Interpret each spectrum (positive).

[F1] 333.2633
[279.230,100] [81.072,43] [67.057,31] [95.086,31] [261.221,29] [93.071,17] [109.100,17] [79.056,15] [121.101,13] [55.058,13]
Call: The ion is C18H37O5+. This ion alone may not settle the call. Elutes at 1316 s.

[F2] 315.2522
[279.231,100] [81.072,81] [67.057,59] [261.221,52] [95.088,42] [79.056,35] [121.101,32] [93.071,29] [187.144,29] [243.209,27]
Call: The ion is C18H35O4+. This ion alone may not settle the call. Elutes at 1300 s.

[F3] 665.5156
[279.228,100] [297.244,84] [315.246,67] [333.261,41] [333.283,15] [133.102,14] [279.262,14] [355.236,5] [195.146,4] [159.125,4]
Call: Best ion formula, uncertain: C36H73O10+. This ion alone may not settle the call. Elutes at 1306 s.

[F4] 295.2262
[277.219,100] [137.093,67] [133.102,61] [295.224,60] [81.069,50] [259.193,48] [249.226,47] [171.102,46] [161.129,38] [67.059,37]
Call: Small ions: 133.102 C10H13+. Elutes at 1320 s.

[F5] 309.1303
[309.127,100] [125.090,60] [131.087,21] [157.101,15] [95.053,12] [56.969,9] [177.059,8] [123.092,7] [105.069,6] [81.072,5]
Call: Small ions: 157.101 C12H13+, 105.069 C8H9+. Elutes at 1363 s.

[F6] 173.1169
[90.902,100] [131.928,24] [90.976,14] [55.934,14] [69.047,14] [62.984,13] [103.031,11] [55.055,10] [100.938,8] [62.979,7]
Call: Best ion formula, uncertain: C9H17O3+. This scan alone may not settle the call. Much of the strong signal is not assigned to this ion. Elutes at 1357 s.

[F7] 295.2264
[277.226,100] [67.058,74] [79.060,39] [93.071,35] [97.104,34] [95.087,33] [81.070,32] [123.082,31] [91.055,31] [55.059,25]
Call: The ion is C18H31O3+. Much of the strong signal is not assigned to this ion. Elutes at 1356 s.

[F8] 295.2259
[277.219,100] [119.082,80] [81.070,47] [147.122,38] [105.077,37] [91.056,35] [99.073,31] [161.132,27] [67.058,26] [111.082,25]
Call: The ion is C18H31O3+. Much of the strong signal is not assigned to this ion. Elutes at 1350 s.

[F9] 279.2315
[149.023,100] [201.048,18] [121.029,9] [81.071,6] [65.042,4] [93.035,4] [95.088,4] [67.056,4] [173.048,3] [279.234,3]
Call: The ion is C18H31O2+. This scan alone may not settle the call. Much of the strong signal is not assigned to this ion. Elutes at 1315 s.

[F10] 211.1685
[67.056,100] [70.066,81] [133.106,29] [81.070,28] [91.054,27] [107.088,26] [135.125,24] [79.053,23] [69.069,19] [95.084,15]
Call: Small ions: 81.070 C6H9+. Elutes at 1310 s.

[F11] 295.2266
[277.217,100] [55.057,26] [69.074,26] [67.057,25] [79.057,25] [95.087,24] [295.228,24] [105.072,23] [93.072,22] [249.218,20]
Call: The ion is C18H31O3+. Much of the strong signal is not assigned to this ion. Elutes at 1336 s.

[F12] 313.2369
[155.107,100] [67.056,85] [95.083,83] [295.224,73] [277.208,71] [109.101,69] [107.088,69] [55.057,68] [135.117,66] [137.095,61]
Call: The ion is C18H33O4+. Much of the strong signal is not assigned to this ion. Elutes at 1337 s.

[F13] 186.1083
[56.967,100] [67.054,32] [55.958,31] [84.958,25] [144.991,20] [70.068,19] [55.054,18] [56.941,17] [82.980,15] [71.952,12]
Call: Unknown. Elutes at 1305 s.

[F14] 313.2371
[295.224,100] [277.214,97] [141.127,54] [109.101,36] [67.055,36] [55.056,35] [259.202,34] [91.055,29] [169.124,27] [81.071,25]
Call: The ion is C18H33O4+. This scan alone may not settle the call. Elutes at 1356 s.

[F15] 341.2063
[116.071,100](C5H10NO2+) [70.068,55] [198.151,38] [86.097,35](C5H12N+) [57.072,17] [152.062,13](C12H8+•) [229.043,7] [85.066,7] [247.055,6] [77.039,6](C6H5+)
Call: Likely formula C17H28N2O5 ([M+H]+, ion C17H29N2O5+). This scan alone may not settle the call. Elutes at 1335 s.

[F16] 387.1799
[387.182,100](C22H27O6+ precursor) [369.172,71](C22H25O5+ (loss of H2O)) [351.159,49](C22H23O4+ (loss of 2 H2O)) [225.054,31](C14H9O3+) [333.148,23](C22H21O3+ (loss of 3 H2O)) [199.028,20] [227.055,19](C10H11O6+) [215.040,17] [281.116,16](C18H17O3+) [253.050,15]
Call: Likely formula C22H26O6 ([M+H]+, ion C22H27O6+). Elutes at 1305 s.

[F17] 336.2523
[336.253,100](C20H34NO3+ precursor) [290.211,61](C18H28NO2+ (loss of C2H6O)) [122.062,12] [262.219,10] [192.134,9] [179.134,9] [136.075,6](C8H10NO+) [308.216,5] [123.066,4] [164.099,3]
Call: Likely formula C20H33NO3 ([M+H]+, ion C20H34NO3+). Elutes at 1366 s.

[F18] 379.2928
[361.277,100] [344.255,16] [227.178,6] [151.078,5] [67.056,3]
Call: Best ion formula, uncertain: C22H39N2O3+. This scan alone may not settle the call. Elutes at 1367 s.

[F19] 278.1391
[120.081,100](C8H10N+) [57.072,33] [120.070,18] [77.039,15](C6H5+) [148.004,13] [132.904,6] [72.938,5]
Call: Likely formula C15H19NO4 ([M+H]+, ion C15H20NO4+). Elutes at 1366 s.
Structure candidates for C15H19NO4 [M+H]+, most likely first: 2-(5-oxohexanoylamino)-3-phenylpropanoic acid, CC(=O)CCCC(=O)NC(Cc1ccccc1)C(=O)O: 0.07 | CC(C)CC(=O)C(=O)NC(Cc1ccccc1)C(=O)O (in silico): 0.07 | something else: 0.86

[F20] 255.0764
[237.066,100](C14H9N2O2+ (loss of H2O)) [181.076,41](C12H9N2+ (loss of C2H2O3)) [209.069,36] [140.050,32](C10H6N+) [154.067,31] [113.964,19] [167.063,12] [127.052,11] [255.074,11](C14H11N2O3+ precursor) [209.167,10]
Call: Likely formula C14H10N2O3 ([M+H]+, ion C14H11N2O3+). This scan alone may not settle the call. Elutes at 1326 s.
Structure candidates for C14H10N2O3 [M+H]+, most likely first: 1-oxo-4-(1H-pyrrol-2-yl)-2H-isoquinoline-3-carboxylic acid, O=C(O)c1[nH]c(=O)c2ccccc2c1-c1ccc[nH]1: 0.27 | Penicinoline, O=C(O)c1c(-c2ccc[nH]2)[nH]c2ccccc2c1=O: 0.07 | something else: 0.66

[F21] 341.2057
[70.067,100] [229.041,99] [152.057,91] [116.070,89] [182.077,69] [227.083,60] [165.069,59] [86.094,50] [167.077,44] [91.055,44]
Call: Best ion formula, uncertain: C17H29N2O5+. This scan alone may not settle the call. Elutes at 1320 s.

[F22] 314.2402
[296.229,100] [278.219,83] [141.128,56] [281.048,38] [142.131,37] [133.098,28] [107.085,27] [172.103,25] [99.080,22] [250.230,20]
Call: Mass differences fit 2 H2O to 278.219. Elutes at 1353 s.

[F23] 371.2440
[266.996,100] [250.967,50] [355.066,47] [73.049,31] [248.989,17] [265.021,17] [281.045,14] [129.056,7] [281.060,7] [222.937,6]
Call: Reads as siloxane background ion. Elutes at 1325 s.

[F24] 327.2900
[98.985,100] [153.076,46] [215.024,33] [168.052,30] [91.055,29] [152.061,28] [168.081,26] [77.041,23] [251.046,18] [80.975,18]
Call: Small ions: 91.055 C7H7+. Commonly read as 91.055 (benzyl or tropylium), though other structures fit. Elutes at 1314 s.

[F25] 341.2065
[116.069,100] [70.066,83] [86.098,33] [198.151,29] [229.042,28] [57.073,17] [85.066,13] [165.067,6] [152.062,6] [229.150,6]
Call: Best ion formula, uncertain: C17H29N2O5+. This scan alone may not settle the call. Elutes at 1342 s.

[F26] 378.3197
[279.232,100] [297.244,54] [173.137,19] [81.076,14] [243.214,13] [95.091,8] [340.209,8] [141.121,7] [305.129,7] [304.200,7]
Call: Tentative formulas, best first: C20H44NO5+ 0.39. Elutes at 1300 s.

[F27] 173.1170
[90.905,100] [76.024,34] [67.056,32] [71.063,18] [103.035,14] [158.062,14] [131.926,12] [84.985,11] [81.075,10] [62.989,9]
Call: Best ion formula, uncertain: C9H17O3+. This scan alone may not settle the call. Much of the strong signal is not assigned to this ion. Elutes at 1323 s.

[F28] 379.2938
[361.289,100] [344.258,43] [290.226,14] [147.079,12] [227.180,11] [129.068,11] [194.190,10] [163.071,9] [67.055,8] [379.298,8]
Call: Best ion formula, uncertain: C22H39N2O3+. Elutes at 1331 s.

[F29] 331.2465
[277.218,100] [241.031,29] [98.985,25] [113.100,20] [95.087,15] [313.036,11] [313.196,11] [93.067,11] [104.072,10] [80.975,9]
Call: Best ion formula, uncertain: C18H35O5+. Elutes at 1308 s.

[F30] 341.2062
[116.071,100](C5H10NO2+) [70.066,66] [198.147,40] [86.096,37](C5H12N+) [228.097,18] [152.064,14] [85.066,12](C5H9O+) [57.071,9] [69.073,8] [229.039,5]
Call: Likely formula C17H28N2O5 ([M+H]+, ion C17H29N2O5+). This scan alone may not settle the call. Elutes at 1338 s.

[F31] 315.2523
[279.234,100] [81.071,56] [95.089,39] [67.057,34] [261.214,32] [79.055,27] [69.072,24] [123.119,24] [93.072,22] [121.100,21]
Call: Best ion formula, uncertain: C18H35O4+. This scan alone may not settle the call. Much of the strong signal is not assigned to this ion. Elutes at 1315 s.

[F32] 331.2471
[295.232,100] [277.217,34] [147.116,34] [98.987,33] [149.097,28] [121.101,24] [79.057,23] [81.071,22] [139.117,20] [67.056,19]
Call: Best ion formula, uncertain: C18H35O5+. Elutes at 1310 s.

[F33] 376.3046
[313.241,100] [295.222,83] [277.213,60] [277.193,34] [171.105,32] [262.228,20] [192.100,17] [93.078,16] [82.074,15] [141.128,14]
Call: Best ion formula, uncertain: C20H42NO5+. Much of the strong signal is not assigned to this ion. Elutes at 1352 s.

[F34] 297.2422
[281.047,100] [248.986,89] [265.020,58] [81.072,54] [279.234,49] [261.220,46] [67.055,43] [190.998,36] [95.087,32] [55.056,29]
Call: Best ion formula, uncertain: C18H33O3+. Much of the strong signal is not assigned to this ion. Elutes at 1315 s.

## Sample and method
Source given for the study: vinegar
Mass spectrometer: Agilent 5977B,  TripleTOF5600
Material: commercial vinegar
Dataset: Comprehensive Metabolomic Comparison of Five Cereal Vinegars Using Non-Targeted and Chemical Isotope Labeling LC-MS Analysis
